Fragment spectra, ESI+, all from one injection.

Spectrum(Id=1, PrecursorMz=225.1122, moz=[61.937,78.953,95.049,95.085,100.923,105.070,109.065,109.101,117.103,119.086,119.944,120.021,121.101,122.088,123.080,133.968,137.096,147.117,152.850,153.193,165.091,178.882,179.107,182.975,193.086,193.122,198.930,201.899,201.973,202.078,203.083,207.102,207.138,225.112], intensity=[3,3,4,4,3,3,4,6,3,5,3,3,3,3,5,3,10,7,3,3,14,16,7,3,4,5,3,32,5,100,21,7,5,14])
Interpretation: Losses from the precursor: C2H4O2 to 165.091. Assigned ions: 165.091 C10H13O2+, 137.096 C9H13O+. Ion formula probably C12H17O4+. Some main peaks are unassigned, so the spectrum may be mixed. Eluted at 970 s.

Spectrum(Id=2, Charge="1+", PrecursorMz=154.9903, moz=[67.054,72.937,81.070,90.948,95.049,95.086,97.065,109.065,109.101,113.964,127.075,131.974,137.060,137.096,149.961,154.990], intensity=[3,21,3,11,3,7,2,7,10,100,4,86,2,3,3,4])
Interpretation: Likely iron adduct ion: FeC4H7N2O+. (p = 0.92). Eluted at 975 s.

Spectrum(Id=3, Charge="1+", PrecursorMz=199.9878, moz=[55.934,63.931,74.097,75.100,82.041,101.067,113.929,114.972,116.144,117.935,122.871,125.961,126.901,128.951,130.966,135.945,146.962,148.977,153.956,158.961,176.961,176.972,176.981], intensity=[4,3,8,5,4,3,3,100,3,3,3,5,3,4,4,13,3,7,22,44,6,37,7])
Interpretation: Reads as inorganic or metal-containing ion. (p = 0.80). Eluted at 968 s.

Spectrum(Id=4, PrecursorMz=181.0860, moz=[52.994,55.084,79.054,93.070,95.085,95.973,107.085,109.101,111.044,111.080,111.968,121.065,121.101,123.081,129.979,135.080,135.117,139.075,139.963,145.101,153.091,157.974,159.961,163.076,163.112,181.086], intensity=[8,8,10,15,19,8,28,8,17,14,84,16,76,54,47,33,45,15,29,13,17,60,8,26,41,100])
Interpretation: Losses from the precursor: H2O to 163.076, CH2O2 to 135.080, C2H2O3 to 107.085, C3H2O3 to 95.085. Main product ions: 135.080 C9H11O+, 123.081 C8H11O+, 107.085 C8H11+. Composition C10H13O3+; not identified further. (p = 0.95). Eluted at 990 s.
Possible structures for C10H12O3 [M+H]+ (probability): 12% Anisyl acetate, COc1ccc(COC(C)=O)cc1; 88% something else

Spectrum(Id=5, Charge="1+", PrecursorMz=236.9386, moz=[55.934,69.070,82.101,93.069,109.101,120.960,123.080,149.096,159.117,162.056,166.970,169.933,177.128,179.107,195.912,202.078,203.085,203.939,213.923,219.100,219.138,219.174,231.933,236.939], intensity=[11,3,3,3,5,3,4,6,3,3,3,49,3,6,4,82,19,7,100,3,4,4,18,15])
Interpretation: Reads as inorganic or metal-containing ion. (p = 0.80). Eluted at 971 s.

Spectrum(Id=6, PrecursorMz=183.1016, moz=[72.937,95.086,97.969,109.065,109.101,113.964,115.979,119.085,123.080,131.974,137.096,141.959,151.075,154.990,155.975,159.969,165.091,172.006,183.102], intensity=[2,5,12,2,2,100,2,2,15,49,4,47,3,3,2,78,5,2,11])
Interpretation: Reads as inorganic or metal-containing ion. A better scan would help confirm this. (p = 0.78). Eluted at 981 s.

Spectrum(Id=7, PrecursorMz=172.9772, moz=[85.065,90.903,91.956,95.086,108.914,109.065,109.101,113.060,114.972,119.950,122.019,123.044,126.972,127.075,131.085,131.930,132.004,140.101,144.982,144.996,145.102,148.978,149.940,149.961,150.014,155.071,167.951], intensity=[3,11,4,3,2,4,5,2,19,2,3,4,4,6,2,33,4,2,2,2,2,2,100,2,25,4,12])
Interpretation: Reads as inorganic or metal-containing ion. (p = 0.80). Eluted at 969 s.

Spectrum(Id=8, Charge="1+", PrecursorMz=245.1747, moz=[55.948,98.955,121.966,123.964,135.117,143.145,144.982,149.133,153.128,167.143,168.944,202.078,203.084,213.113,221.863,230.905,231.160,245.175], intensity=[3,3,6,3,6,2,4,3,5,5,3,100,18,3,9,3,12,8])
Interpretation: By mass alone: 167.143 C11H19O+. No confident formula. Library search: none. Eluted at 984 s.

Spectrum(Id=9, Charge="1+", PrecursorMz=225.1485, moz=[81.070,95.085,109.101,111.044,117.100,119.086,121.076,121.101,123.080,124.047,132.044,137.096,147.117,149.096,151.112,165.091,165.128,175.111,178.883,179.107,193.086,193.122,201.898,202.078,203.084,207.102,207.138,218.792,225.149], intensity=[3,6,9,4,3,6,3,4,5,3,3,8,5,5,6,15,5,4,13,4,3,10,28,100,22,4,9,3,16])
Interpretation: Losses from the precursor: CH4O to 193.122. Main product ions: 207.138 C13H19O2+, 193.122 C12H17O2+, 165.091 C10H13O2+. C13H21O3+; most likely C13H20O3 as [M+H]+. No structure assigned. Some main peaks are unassigned, so the spectrum may be mixed. Eluted at 984 s.

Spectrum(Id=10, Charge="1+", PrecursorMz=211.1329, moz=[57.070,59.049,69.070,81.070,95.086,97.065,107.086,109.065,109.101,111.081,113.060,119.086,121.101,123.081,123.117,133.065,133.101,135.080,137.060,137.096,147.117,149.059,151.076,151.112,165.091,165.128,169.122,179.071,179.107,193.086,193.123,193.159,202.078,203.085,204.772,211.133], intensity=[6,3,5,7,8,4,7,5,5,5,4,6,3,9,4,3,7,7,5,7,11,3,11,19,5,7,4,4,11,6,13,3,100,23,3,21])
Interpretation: Losses from the precursor: H2O to 193.123, CH4O to 179.107, C2H4O2 to 151.112, CH2O2 + H2O to 147.117. Assigned ions: 193.123 C12H17O2+, 151.112 C10H15O+. C12H19O3+; most likely C12H18O3 as [M+H]+. No structure assigned. Some main peaks are unassigned, so the spectrum may be mixed. Eluted at 980 s.

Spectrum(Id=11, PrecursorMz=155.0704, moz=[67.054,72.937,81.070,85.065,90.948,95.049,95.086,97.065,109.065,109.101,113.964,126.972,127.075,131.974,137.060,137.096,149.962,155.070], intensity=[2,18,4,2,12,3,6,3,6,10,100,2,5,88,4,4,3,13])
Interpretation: Fragments: 127.075 C7H11O2+, 109.065 C7H9O+. Composition C8H11O3+; not identified further. Some main peaks are unassigned, so the spectrum may be mixed. Eluted at 972 s.

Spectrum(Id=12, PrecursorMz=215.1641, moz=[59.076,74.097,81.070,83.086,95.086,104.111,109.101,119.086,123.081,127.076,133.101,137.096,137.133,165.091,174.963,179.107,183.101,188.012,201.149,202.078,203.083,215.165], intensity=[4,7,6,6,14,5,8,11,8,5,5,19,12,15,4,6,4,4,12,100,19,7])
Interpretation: Fragment formulas: 137.096 C9H13O+, 95.086 C7H11+. C12H23O3+; most likely C12H22O3 as [M+H]+. No structure assigned. Some main peaks are unassigned, so the spectrum may be mixed. Eluted at 972 s.

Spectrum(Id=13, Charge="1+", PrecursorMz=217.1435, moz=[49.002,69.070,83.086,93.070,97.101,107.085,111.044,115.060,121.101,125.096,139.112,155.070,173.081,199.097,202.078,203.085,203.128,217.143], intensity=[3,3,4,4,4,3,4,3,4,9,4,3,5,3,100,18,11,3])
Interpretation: Assigned ions: 203.128 C10H19O4+, 125.096 C8H13O+. Composition C11H21O4+; not identified further. Some main peaks are unassigned, so the spectrum may be mixed. Eluted at 991 s.

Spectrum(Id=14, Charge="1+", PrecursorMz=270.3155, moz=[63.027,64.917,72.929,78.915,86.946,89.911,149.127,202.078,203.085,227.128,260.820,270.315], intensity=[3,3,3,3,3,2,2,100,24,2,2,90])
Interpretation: Ion formula probably C18H40N+. Some main peaks are unassigned, so the spectrum may be mixed. Eluted at 985 s.

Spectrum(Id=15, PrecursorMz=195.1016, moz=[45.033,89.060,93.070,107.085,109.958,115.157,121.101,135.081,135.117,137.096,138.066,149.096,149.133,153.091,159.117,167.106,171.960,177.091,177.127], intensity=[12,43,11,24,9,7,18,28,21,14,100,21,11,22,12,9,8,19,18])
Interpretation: Losses from the precursor: H2O to 177.091, C2H2O to 153.091, CH2O2 to 149.096, C2H4O2 to 135.081. Peaks explained: 177.091 C11H13O2+, 153.091 C9H13O2+, 149.096 C10H13O+, 135.081 C9H11O+, 121.101 C9H13+, 107.085 C8H11+. C11H15O3+; most likely C11H14O3 as [M+H]+. No structure assigned. (p = 0.95). Eluted at 986 s.

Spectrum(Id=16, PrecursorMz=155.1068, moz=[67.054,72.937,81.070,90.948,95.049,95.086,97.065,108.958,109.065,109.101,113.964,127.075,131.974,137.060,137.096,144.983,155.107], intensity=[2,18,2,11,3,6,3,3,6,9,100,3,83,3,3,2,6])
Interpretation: Ion formula probably C9H15O2+. Some main peaks are unassigned, so the spectrum may be mixed. Eluted at 978 s.

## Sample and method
Listed for the study as a whole: Synechococcus, environmental samples
Instrument: Orbitrap Exploris 480
Study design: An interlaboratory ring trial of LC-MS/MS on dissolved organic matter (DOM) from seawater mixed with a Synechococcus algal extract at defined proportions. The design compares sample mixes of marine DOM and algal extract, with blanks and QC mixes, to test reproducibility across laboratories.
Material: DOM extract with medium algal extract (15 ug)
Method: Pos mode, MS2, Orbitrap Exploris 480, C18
Study: DOM Interlab Ring Trial LCMS - Lab 26
Keywords: LCMS, DOM, Algal, Interlab
